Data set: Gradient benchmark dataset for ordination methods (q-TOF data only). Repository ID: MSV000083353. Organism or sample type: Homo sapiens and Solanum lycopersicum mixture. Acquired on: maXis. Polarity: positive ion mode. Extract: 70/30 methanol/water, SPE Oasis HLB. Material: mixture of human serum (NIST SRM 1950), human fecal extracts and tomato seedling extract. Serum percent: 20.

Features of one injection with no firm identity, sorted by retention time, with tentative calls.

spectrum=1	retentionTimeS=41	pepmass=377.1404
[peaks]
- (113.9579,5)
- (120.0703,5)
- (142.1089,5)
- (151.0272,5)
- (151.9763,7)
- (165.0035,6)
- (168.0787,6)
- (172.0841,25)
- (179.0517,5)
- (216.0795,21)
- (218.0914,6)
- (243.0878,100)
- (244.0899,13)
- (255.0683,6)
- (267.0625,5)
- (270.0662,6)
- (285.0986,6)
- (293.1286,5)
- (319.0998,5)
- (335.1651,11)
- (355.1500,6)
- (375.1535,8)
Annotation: [M+H]+ of C17H20N4O6; a weak lead is Riboflavin, Cc1cc2nc3c(=O)[nH]c(=O)nc-3n(CC(O)C(O)C(O)CO)c2cc1C or something close to it.
Structure candidates for C17H20N4O6 [M+H]+, most likely first: Riboflavin, Cc1cc2nc3c(=O)[nH]c(=O)nc-3n(CC(O)C(O)C(O)CO)c2cc1C: 0.34; not listed: 0.66
Peaks: 319.0998 = C14H15N4O5+ (C3H6O lost); 285.0986 = C14H13N4O3+ (C3H8O3 lost); 218.0914 = C11H12N3O2+; 216.0795 = C16H10N+

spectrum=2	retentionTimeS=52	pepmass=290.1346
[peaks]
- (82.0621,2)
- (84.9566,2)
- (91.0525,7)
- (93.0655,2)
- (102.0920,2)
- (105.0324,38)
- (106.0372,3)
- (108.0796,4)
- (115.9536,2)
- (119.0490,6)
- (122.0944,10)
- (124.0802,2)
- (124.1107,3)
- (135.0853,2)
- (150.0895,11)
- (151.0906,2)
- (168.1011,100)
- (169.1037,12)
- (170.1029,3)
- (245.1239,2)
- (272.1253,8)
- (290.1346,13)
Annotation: [M+H]+ of C16H19NO4, probably Benzoylecgonine, CN1C2CCC1C(C(=O)O)C(OC(=O)c1ccccc1)C2. Class: Benzene and substituted derivatives.
Structure candidates for C16H19NO4 [M+H]+, most likely first: Benzoylecgonine, CN1C2CCC1C(C(=O)O)C(OC(=O)c1ccccc1)C2: 0.89; not listed: 0.11
Peaks: 272.1253 = C16H18NO3+ (H2O lost); 168.1011 = C9H14NO2+ from *C1CC2CCC(C1C(=O)O)N2C; 150.0895 = C9H12NO+; 122.0944 = C8H12N+; 119.0490 = C8H7O+; 105.0324 = C7H5O+ benzoyl; 91.0525 = C7H7+

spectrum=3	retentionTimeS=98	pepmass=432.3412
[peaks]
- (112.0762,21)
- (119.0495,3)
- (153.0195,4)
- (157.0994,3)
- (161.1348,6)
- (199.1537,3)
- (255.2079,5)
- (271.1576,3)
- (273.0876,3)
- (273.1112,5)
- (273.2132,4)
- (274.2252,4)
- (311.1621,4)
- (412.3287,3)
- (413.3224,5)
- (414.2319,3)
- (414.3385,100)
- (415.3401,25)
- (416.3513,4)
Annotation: [M+H]+ of C27H45NO3; a weak lead is CC1CNC2C(C)C3C(CC4C5CCC6CC(O)CCC6(C)C5CCC43C)OC2(O)C1 or something close to it. Class: Steroids and steroid derivatives.
Structure candidates for C27H45NO3 [M+H]+, most likely first: CC1CNC2C(C)C3C(CC4C5CCC6CC(O)CCC6(C)C5CCC43C)OC2(O)C1: 0.18; CC1CNC2(CC1O)OC1CC3C4CCC5CC(O)CCC5(C)C4CCC3(C)C1C2C: 0.06; Peimine, CC1CCC2N(C1)CC1C3CC4C(CC(O)C5CC(O)CCC54C)C3CCC1C2(C)O: 0.03; not listed: 0.73
Peaks: 414.3385 = C27H44NO2+ (H2O lost); 255.2079 = C19H27+; 112.0762 = C6H10NO+

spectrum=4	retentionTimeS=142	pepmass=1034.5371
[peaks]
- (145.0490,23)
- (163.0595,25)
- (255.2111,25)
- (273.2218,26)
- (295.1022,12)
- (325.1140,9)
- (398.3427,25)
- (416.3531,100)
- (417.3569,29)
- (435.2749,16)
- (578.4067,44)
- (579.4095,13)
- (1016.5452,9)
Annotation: Tentative composition C50H82NO21+. The selected precursor is its M+2 isotope peak.

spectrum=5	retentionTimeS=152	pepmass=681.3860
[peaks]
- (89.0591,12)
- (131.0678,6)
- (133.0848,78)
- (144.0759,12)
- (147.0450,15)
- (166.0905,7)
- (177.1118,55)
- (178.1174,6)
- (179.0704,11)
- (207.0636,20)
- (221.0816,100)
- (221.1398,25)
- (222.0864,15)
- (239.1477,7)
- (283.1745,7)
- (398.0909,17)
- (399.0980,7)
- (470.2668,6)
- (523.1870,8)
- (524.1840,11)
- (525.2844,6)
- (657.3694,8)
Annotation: Tentative composition C36H57O12+. Another ion of the same compound would help confirm this.
Peaks: 525.2844 = C24H45O12+; 283.1745 = C12H27O7+; 239.1477 = C10H23O6+; 221.1398 = C10H21O5+; 221.0816 = C12H13O4+; 207.0636 = C11H11O4+; 179.0704 = C10H11O3+; 177.1118 = C8H17O4+; 147.0450 = C9H7O2+; 133.0848 = C6H13O3+; 89.0591 = C4H9O2+

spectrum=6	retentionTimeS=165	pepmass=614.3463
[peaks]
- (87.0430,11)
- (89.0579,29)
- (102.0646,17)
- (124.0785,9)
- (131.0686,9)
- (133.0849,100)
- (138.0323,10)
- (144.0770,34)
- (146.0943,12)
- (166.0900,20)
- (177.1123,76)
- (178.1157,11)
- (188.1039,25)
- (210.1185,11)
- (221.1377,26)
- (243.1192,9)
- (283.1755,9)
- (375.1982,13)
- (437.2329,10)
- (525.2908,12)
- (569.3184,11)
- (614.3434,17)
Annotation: Tentative composition C33H53KNO7+. Another ion of the same compound would help confirm this.
Peaks: 614.3434 = C33H53KNO7+ (precursor); 569.3184 = C32H50KO6+ (CH3NO lost); 283.1755 = C12H27O7+; 243.1192 = C19H15+; 131.0686 = C6H11O3+; 87.0430 = C4H7O2+

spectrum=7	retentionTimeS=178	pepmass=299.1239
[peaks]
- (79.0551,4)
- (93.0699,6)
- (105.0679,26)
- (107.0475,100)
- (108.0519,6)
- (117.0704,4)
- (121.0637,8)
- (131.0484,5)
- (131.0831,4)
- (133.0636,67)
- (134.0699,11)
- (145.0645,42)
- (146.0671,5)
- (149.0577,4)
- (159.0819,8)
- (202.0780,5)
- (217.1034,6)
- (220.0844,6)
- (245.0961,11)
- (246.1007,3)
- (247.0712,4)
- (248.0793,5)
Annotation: Likely Enterolactone, O=C1OCC(Cc2cccc(O)c2)C1Cc1cccc(O)c1 or a close isomer (C18H18O4, [M+H]+). Class: Furanoid lignans.
Structure candidates for C18H18O4 [M+H]+, most likely first: Enterolactone, O=C1OCC(Cc2cccc(O)c2)C1Cc1cccc(O)c1: 0.41; not listed: 0.59
Peaks: 245.0961 = C18H13O+ (3 H2O lost); 217.1034 = C17H13+ (CH6O4 lost); 159.0819 = C11H11O+; 149.0577 = C9H9O2+; 145.0645 = C10H9O+; 133.0636 = C9H9O+; 131.0484 = C9H7O+; 121.0637 = C8H9O+; 107.0475 = C7H7O+; 105.0679 = C8H9+; 93.0699 = C7H9+

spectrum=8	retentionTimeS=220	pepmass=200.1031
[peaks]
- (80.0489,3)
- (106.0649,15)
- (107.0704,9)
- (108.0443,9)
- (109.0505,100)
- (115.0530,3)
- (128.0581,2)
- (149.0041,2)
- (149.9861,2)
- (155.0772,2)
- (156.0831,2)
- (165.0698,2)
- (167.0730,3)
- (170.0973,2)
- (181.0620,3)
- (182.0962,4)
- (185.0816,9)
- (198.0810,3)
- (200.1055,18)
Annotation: Tentative composition C8H14N3O3+. A better scan would help confirm this.
Peaks: 108.0443 = C6H6NO+ (C2H8N2O2 lost); 107.0704 = C4H11O3+ (C4H3N3 lost); 106.0649 = C7H8N+ (CH6N2O3 lost)

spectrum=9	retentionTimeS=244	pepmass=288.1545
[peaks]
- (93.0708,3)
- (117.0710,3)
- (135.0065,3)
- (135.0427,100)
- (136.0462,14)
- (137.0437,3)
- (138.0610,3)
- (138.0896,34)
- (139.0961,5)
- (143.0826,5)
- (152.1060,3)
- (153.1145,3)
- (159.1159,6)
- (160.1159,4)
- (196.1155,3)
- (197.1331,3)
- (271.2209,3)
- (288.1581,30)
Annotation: Tentative composition C15H23NNaO3+. A better scan would help confirm this.

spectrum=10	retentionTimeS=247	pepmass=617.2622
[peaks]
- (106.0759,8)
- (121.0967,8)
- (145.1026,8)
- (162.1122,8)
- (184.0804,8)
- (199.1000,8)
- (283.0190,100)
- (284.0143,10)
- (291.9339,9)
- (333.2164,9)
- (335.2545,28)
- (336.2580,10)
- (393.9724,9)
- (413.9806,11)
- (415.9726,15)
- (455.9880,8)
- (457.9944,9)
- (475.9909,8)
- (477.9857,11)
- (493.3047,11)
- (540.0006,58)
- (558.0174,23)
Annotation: C27H47NaO12P+; most likely C27H47O12P as [M+Na]+. No structure assigned. Class: Glycerophospholipids.
Peaks: 145.1026 = C11H13+

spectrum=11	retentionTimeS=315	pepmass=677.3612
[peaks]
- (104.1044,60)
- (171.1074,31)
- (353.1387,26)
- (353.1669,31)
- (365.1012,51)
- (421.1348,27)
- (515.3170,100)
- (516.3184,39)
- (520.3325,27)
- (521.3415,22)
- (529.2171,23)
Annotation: [2M+Na]+ of C20H25NO3; best candidate, uncertain: Retrofractamide A, CC(C)CNC(=O)C=CC=CCCC=Cc1ccc2c(c1)OCO2. Class: Benzodioxoles. Another ion of the same compound would help confirm this.

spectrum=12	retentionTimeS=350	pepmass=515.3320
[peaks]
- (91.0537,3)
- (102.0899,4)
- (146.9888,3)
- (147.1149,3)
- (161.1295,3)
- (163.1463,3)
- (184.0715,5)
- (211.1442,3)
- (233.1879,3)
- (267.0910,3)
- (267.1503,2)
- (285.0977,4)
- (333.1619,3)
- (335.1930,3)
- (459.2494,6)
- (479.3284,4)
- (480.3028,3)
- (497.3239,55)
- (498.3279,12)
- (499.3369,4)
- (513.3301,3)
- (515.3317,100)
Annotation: Tentative composition C29H48NaO6+. A better scan would help confirm this.
Peaks: 515.3317 = C29H48NaO6+ (precursor); 497.3239 = C29H46NaO5+ (H2O lost); 146.9888 = C2H4NaO6+

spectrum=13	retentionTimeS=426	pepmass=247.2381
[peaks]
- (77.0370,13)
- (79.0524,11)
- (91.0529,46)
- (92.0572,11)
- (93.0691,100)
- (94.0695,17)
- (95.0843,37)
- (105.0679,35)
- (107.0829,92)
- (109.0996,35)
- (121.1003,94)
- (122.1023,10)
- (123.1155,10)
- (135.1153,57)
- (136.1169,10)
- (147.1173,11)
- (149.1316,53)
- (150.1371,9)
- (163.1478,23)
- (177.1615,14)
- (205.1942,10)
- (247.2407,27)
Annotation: Tentative composition C16H32Na+.

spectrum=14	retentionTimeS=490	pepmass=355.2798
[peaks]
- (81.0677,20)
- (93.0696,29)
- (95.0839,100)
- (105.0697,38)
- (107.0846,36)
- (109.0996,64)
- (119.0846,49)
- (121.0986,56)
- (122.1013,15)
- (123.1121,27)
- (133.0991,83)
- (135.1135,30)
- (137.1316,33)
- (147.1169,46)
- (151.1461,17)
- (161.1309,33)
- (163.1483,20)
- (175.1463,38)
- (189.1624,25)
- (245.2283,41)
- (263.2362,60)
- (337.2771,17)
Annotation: C21H39O4+; most likely C21H38O4 as [M+H]+. No structure assigned.
Peaks: 337.2771 = C21H37O3+ (H2O lost); 263.2362 = C18H31O+ (C3H8O3 lost); 245.2283 = C18H29+; 189.1624 = C14H21+; 175.1463 = C13H19+; 163.1483 = C12H19+; 161.1309 = C12H17+; 151.1461 = C11H19+; 147.1169 = C11H15+; 137.1316 = C10H17+; 119.0846 = C9H11+; 109.0996 = C8H13+; 107.0846 = C8H11+; 105.0697 = C8H9+; 95.0839 = C7H11+; 93.0696 = C7H9+

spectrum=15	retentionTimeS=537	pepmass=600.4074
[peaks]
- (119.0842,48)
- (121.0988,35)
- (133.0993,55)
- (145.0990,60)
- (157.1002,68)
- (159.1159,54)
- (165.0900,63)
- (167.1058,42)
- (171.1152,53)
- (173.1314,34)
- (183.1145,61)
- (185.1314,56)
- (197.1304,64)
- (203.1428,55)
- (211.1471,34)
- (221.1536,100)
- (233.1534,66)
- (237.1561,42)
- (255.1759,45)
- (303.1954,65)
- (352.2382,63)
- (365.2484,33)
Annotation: Tentatively the lipid LPC 24:4 (C32H58NO7P, [M+H]+). A better scan would help confirm this.
Peaks: 303.1954 = C19H27O3+; 255.1759 = C18H23O+; 233.1534 = C15H21O2+; 221.1536 = C14H21O2+; 203.1428 = C14H19O+; 185.1314 = C14H17+; 173.1314 = C13H17+; 171.1152 = C13H15+; 167.1058 = C10H15O2+; 165.0900 = C10H13O2+; 159.1159 = C12H15+; 157.1002 = C12H13+; 133.0993 = C10H13+; 119.0842 = C9H11+

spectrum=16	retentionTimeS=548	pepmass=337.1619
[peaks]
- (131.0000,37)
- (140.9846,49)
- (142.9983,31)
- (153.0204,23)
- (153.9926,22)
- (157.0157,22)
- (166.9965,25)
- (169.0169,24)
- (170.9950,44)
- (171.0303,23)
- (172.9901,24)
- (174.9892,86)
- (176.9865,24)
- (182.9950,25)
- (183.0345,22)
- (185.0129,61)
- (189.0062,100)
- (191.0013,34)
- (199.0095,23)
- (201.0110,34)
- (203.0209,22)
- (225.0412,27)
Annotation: Likely metal adduct ion.

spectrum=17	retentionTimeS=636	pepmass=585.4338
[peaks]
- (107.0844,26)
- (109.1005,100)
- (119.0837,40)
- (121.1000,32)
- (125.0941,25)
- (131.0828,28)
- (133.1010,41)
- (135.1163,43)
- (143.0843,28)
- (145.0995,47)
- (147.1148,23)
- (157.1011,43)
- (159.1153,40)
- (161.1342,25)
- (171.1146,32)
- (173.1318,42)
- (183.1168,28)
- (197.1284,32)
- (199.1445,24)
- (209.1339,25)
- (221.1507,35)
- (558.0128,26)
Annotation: C40H57O3+; most likely C40H56O3 as [M+H]+. No structure assigned. Class: Prenol lipids.
Structure candidates for C40H56O3 [M+H]+, most likely first: Antheraxanthin, CC(C=CC=C(C)C=CC1=C(C)CC(O)CC1(C)C)=CC=CC=C(C)C=CC=C(C)C=CC12OC1(C)CC(O)CC2(C)C: 0.24; capsanthin, CC(C=CC=C(C)C=CC(=O)C1(C)CC(O)CC1(C)C)=CC=CC=C(C)C=CC=C(C)C=CC1=C(C)CC(O)CC1(C)C: 0.21; CC(=O)CCCC(C)(C)C(=O)C=CC(C)=CC=CC(C)=CC=CC=C(C)C=CC=C(C)C=CC12OC1(C)CCCC2(C)C: 0.04; not listed: 0.51
Peaks: 209.1339 = C16H17+; 183.1168 = C14H15+; 173.1318 = C13H17+; 161.1342 = C12H17+; 159.1153 = C12H15+; 157.1011 = C12H13+; 145.0995 = C11H13+; 143.0843 = C11H11+; 135.1163 = C10H15+; 133.1010 = C10H13+; 125.0941 = C8H13O+; 121.1000 = C9H13+; 119.0837 = C9H11+; 109.1005 = C8H13+; 107.0844 = C8H11+

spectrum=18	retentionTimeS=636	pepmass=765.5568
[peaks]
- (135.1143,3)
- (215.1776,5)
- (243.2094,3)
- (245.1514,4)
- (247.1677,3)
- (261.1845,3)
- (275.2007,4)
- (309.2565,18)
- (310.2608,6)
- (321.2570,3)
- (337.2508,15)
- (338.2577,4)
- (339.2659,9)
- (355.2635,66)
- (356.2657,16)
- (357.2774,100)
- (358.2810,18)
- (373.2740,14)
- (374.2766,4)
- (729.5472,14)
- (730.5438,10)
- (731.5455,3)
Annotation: Tentative composition C48H77O7+.
Structure candidates for C48H76O7 [M+H]+, most likely first: CC(CCC(=O)OC1CCC2(C)C(CCC3C2CC(O)C2(C)C(C(C)CCC(=O)O)CCC32)C1)C1CCC2C3CCC4CC(O)CCC4(C)C3CC(=O)C12C: 0.15; not listed: 0.85
Peaks: 729.5472 = C48H73O5+ (2 H2O lost); 373.2740 = C24H37O3+; 357.2774 = C24H37O2+; 355.2635 = C24H35O2+; 339.2659 = C24H35O+; 337.2508 = C24H33O+; 309.2565 = C23H33+; 215.1776 = C16H23+

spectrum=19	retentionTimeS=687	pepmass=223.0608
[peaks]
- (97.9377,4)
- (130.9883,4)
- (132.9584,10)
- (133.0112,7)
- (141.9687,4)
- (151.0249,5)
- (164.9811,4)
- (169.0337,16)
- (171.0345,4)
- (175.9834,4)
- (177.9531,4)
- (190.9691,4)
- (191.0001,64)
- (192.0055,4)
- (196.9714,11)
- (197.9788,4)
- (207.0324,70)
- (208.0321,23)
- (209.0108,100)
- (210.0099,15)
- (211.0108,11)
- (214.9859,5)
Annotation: The ion is C11H11O5+. May be an in-source fragment. Much of the strong signal is not assigned to this ion.

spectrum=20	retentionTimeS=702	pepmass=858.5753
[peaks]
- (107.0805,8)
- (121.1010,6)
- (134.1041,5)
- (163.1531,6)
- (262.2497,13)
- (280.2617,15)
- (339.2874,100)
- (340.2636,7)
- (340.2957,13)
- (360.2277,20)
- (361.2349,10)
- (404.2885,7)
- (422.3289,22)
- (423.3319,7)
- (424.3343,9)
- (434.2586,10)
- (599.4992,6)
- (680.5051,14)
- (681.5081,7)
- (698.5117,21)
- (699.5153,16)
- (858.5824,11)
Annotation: Tentative composition C46H85NO11P+.
Structure candidates for C46H84NO11P [M+H]+, most likely first: CCCCCCCCC=CCCCCCCCC(=O)OCC(COP(=O)(O)OCCNC(=O)CCCC(=O)O)OC(=O)CCCCCCCC=CCCCCCCCC: 0.51; not listed: 0.49
Peaks: 858.5824 = C46H85NO11P+ (precursor); 422.3289 = C25H44NO4+; 404.2885 = C21H43NO4P+; 361.2349 = C22H33O4+; 339.2874 = C21H39O3+; 280.2617 = C18H34NO+; 262.2497 = C18H32N+; 121.1010 = C9H13+

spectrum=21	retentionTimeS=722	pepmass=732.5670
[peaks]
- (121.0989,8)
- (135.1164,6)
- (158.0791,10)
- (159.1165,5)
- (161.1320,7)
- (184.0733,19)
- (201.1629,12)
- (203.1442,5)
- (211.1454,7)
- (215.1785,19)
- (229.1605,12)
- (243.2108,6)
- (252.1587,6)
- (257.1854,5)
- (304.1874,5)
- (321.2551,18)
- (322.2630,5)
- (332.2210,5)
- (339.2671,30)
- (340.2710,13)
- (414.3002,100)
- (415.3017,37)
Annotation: C44H78NO7+; most likely C44H77NO7 as [M+H]+. No structure assigned.
Structure candidates for C44H77NO7 [M+H]+, most likely first: CCCCCCC(O)CCCCCCCCCCC(=O)OC1CCC2(C)C(CCC3C2CC(O)C2(C)C(C(C)CCC(=O)NCC(=O)O)CCC32)C1 (in silico): 0.16; not listed: 0.84
Peaks: 414.3002 = C26H40NO3+; 339.2671 = C24H35O+; 332.2210 = C20H30NO3+; 321.2551 = C24H33+; 252.1587 = C14H22NO3+; 243.2108 = C18H27+; 229.1605 = C16H21O+; 215.1785 = C16H23+; 203.1442 = C14H19O+; 201.1629 = C15H21+; 161.1320 = C12H17+; 159.1165 = C12H15+; 135.1164 = C10H15+

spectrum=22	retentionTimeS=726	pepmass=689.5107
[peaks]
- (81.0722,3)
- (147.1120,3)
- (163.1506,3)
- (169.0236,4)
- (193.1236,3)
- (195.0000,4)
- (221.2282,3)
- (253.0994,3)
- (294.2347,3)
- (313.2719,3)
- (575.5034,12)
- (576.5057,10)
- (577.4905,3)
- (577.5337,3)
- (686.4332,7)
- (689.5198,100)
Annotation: Tentative composition C38H74O8P+. A better scan would help confirm this.
Structure candidates for C38H73O8P [M+H]+, most likely first: CCCCCCCCC=CCCCCCCCC(=O)OC(COC(=O)CCCCCCCCCCCCCCC)COP(=O)(O)OC: 0.20; CCCCCCCCCC=CCCCCCCCC(=O)OC(COC(=O)CCCCCCCCCCCCCC)COP(=O)(O)OC: 0.03; CCCCCCC=CCCCCCCCC(=O)OC(COC(=O)CCCCCCCCCCCCCCCCC)COP(=O)(O)OC: 0.03; CCCCCCCC=CCCCCCCCC(=O)OC(COC(=O)CCCCCCCCCCCCCCCC)COP(=O)(O)OC: 0.03; CCCCCCCCC=CCCCCCCCCCCCC(=O)OC(COC(=O)CCCCCCCCCCC)COP(=O)(O)OC: 0.03; not listed: 0.68
Peaks: 577.4905 = C33H70O5P+; 575.5034 = C37H67O4+; 313.2719 = C19H37O3+; 221.2282 = C16H29+; 193.1236 = C12H17O2+
